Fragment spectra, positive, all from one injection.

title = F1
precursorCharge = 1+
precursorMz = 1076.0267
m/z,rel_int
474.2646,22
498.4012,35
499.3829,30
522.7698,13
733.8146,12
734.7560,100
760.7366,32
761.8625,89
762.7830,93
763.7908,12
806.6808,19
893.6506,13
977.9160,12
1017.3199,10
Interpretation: Tentative composition C68H135N2O6+. This ion alone may not settle the call. tR 57.3 min.

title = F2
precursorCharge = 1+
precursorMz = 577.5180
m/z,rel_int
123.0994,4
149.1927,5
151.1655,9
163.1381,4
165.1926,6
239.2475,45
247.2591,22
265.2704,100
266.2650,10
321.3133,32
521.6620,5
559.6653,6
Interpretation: The ion is C37H69O4+. A better scan would help confirm this. tR 57.3 min.

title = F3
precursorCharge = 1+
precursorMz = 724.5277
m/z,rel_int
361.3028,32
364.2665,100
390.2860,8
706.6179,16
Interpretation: The ion is C41H75NO7P+. A better scan would help confirm this. tR 57.3 min.

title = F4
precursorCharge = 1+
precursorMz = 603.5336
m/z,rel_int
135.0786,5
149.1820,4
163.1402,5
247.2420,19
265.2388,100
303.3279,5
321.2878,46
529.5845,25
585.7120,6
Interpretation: The ion is C39H71O4+. A better scan would help confirm this. tR 57.5 min.

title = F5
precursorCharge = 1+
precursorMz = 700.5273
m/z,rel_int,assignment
311.2642,6,
337.3029,27,
362.2708,7,C22H36NO3+
364.2656,100,C25H34NO+
390.2967,50,
682.5890,22,
Interpretation: Tentative composition C39H75NO7P+. Class: Glycerophospholipids. tR 57.6 min.

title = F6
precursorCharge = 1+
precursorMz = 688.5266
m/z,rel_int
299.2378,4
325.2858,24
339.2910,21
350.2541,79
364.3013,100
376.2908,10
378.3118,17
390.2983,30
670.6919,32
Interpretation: C38H75NO7P+; most likely C38H74NO7P as [M+H]+. No structure assigned. tR 57.8 min.

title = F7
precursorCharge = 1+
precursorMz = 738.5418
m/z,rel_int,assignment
93.0699,11,C7H9+
95.0856,12,C7H11+
107.0856,11,C8H11+
121.1012,14,C9H13+
129.0546,12,C6H9O3+
135.1168,12,C10H15+
184.0733,11,C5H15NO4P+
191.1794,16,C14H23+
257.2262,18,C19H29+
264.2685,9,C18H34N+
292.2999,18,C20H38N+
349.2736,100,C22H37O3+
363.2889,9,C23H39O3+
390.2766,31,C20H41NO4P+
Interpretation: C42H77NO7P+; most likely C42H76NO7P as [M+H]+. No structure assigned. Class: Glycerophospholipids. tR 57.9 min.

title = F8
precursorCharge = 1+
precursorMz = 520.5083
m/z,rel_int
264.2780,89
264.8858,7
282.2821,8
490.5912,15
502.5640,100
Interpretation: The ion is C34H66NO2+. A better scan would help confirm this. Much of the strong signal is not assigned to this ion. tR 58.0 min.

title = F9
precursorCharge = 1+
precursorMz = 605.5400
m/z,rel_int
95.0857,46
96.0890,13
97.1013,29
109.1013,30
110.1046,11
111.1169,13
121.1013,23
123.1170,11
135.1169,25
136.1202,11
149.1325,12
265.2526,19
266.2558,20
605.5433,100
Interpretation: By mass alone: 149.1325 C11H17+, 135.1169 C10H15+, 123.1170 C9H15+, 121.1013 C9H13+, 111.1169 C8H15+, 109.1013 C8H13+, 97.1013 C7H13+, 95.0857 C7H11+. No formula scored well. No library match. tR 58.1 min.

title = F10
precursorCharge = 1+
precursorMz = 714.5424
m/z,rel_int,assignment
95.0856,5,C7H11+
121.1012,5,C9H13+
135.1169,4,C10H15+
292.3000,7,C20H38N+
325.2737,100,C20H37O3+
339.2896,30,C21H39O3+
376.2613,4,C19H39NO4P+
390.2766,15,C20H41NO4P+
Interpretation: C40H77NO7P+; most likely C40H76NO7P as [M+H]+. No structure assigned. Class: Glycerophospholipids. tR 58.1 min.

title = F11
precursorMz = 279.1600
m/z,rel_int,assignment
149.0234,100,C8H5O3+
Interpretation: Tentative composition C16H23O4+. tR 58.2 min.
Chance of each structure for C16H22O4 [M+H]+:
Dibutyl phthalate, CCCCOC(=O)c1ccccc1C(=O)OCCCC, p=0.23
Octyl hydrogen phthalate, CCCCCCCCOC(=O)c1ccccc1C(=O)O, p=0.03
Diisobutyl phthalate, CC(C)COC(=O)c1ccccc1C(=O)OCC(C)C, p=0.03
none of these, p=0.71

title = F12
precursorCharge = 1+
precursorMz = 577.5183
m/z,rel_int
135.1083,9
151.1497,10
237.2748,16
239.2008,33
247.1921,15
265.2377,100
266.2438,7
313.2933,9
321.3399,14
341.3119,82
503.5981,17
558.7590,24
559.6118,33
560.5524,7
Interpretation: The ion is C37H69O4+. A better scan would help confirm this. tR 58.3 min.

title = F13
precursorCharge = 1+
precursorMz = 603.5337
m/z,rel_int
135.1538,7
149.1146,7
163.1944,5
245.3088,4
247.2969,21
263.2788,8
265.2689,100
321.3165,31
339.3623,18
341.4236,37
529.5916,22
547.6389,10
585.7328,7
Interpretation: Tentative composition C39H71O4+. tR 58.6 min.

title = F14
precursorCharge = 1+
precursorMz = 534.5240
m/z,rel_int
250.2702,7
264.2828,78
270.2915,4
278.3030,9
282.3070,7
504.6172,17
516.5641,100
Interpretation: The ion is C35H68NO2+. A better scan would help confirm this. Much of the strong signal is not assigned to this ion. tR 58.6 min.

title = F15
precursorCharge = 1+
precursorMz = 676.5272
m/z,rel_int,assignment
313.2897,21,C23H37+
364.2962,100,C19H43NO3P+
364.9401,5,
658.6508,15,
Interpretation: Tentative composition C37H75NO7P+. tR 58.6 min.

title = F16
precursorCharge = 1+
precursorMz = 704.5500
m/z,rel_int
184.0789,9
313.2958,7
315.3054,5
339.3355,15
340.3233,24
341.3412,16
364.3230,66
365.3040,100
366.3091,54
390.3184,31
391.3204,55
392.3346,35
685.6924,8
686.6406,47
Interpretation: Tentative composition C39H77NO7P+. The selected precursor is its M+2 isotope peak. tR 58.9 min.

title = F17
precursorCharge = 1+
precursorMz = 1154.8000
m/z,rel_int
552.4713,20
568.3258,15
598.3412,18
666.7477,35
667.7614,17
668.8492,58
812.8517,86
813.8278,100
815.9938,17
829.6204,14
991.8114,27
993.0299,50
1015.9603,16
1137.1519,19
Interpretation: Tentative composition C54H104N15O12+. tR 58.9 min.

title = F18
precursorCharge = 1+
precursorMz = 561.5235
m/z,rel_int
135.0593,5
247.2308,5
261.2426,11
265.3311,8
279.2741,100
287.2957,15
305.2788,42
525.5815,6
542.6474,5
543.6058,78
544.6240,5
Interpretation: Tentative composition C37H69O3+. A better scan would help confirm this. Much of the strong signal is not assigned to this ion. tR 58.9 min.

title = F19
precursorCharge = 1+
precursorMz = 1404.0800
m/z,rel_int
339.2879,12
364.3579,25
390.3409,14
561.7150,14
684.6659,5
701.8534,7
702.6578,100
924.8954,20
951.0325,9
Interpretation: Tentative composition C78H153N2O14P2+. This ion alone may not settle the call. Much of the strong signal is not assigned to this ion. tR 58.9 min.

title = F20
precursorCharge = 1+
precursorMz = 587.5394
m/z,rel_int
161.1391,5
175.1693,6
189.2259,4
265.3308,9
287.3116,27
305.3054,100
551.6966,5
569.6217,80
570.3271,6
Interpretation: Tentative composition C39H71O3+. A better scan would help confirm this. Much of the strong signal is not assigned to this ion. tR 59.2 min.

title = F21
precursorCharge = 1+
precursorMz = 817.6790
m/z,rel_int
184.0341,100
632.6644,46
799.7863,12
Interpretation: Tentative composition C46H94N2O7P+. A better scan would help confirm this. tR 59.4 min.

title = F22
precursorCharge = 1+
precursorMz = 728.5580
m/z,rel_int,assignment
339.3181,22,
390.2999,100,C24H40NO3+
390.9849,5,
710.6605,13,
Interpretation: A weak lead: PE 36:1, C41H80NO8P, [M+H-H2O]+. A better scan would help confirm this. tR 59.6 min.

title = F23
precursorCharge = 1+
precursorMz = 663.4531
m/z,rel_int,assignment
439.2038,15,C26H32O4P+
495.2659,100,C30H40O4P+
551.3292,75,C34H48O4P+
607.3916,22,C38H56O4P+
Interpretation: Likely Tris(2,4-di-tert-butylphenyl)phosphate, CC(C)(C)c1ccc(OP(=O)(Oc2ccc(C(C)(C)C)cc2C(C)(C)C)Oc2ccc(C(C)(C)C)cc2C(C)(C)C)c(C(C)(C)C)c1 (C42H63O4P, [M+H]+). Class: Organic phosphoric acids and derivatives. tR 59.7 min.
Chance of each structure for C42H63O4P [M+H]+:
Tris(2,4-di-tert-butylphenyl)phosphate, CC(C)(C)c1ccc(OP(=O)(Oc2ccc(C(C)(C)C)cc2C(C)(C)C)Oc2ccc(C(C)(C)C)cc2C(C)(C)C)c(C(C)(C)C)c1, p=0.80
tris(3,5-ditert-butylphenyl) phosphate, CC(C)(C)c1cc(OP(=O)(Oc2cc(C(C)(C)C)cc(C(C)(C)C)c2)Oc2cc(C(C)(C)C)cc(C(C)(C)C)c2)cc(C(C)(C)C)c1, p=0.04
none of these, p=0.16

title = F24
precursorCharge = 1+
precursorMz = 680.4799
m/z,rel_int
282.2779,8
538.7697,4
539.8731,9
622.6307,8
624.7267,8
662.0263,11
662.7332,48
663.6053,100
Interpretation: Tentative composition C42H67NO4P+. This ion alone may not settle the call. Much of the strong signal is not assigned to this ion. tR 59.8 min.

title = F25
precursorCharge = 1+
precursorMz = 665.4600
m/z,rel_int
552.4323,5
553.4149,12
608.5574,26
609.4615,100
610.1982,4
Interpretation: The ion is C42H64O4P+. The selected precursor is its M+2 isotope peak. tR 59.8 min.

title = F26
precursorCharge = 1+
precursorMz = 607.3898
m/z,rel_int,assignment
383.1411,5,C22H24O4P+
439.2041,36,C26H32O4P+
495.2661,100,C30H40O4P+
551.3294,21,C34H48O4P+
Interpretation: C38H56O4P+; most likely C38H55O4P as [M+H]+. No structure assigned. Class: Organic phosphoric acids and derivatives. tR 59.8 min.
Chance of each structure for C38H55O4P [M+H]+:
CC(C)(C)c1ccc(OP(=O)(Oc2ccc(C(C)(C)C)cc2C(C)(C)C)Oc2ccc(C(C)(C)C)cc2C(C)(C)C)cc1 (in silico), p=0.16
(2-tert-butylphenyl) bis(2,4-ditert-butylphenyl) phosphate, CC(C)(C)c1ccc(OP(=O)(Oc2ccccc2C(C)(C)C)Oc2ccc(C(C)(C)C)cc2C(C)(C)C)c(C(C)(C)C)c1, p=0.04
none of these, p=0.80

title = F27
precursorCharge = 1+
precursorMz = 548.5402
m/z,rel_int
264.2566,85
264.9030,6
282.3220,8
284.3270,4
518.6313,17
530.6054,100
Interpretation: The ion is C36H70NO2+. A better scan would help confirm this. Much of the strong signal is not assigned to this ion. tR 59.8 min.

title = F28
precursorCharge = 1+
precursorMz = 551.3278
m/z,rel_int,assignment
265.2722,5,
383.1409,22,C22H24O4P+
439.2038,74,C26H32O4P+
495.2659,100,C30H40O4P+
551.3295,5,C34H48O4P+ precursor
Interpretation: Tentatively bis(2,4-ditert-butylphenyl) phenyl phosphate, CC(C)(C)c1ccc(OP(=O)(Oc2ccccc2)Oc2ccc(C(C)(C)C)cc2C(C)(C)C)c(C(C)(C)C)c1 (C34H47O4P, [M+H]+). Class: Organic phosphoric acids and derivatives. tR 59.9 min.
Chance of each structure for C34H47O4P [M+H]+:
bis(2,4-ditert-butylphenyl) phenyl phosphate, CC(C)(C)c1ccc(OP(=O)(Oc2ccccc2)Oc2ccc(C(C)(C)C)cc2C(C)(C)C)c(C(C)(C)C)c1, p=0.55
none of these, p=0.45

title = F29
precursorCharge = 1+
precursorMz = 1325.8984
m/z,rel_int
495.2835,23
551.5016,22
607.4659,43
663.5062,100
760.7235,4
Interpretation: Tentative composition C84H127O8P2+. This ion alone may not settle the call. Much of the strong signal is not assigned to this ion. tR 59.9 min.

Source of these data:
Organism: Homo sapiens
Instrument: LTQ Orbitrap Velos
Treatment: mock infection
Material: primary human airway epithelial cells
Extract: MPLEx chloroform/methanol, lipid phase
Time: 36 h
Method: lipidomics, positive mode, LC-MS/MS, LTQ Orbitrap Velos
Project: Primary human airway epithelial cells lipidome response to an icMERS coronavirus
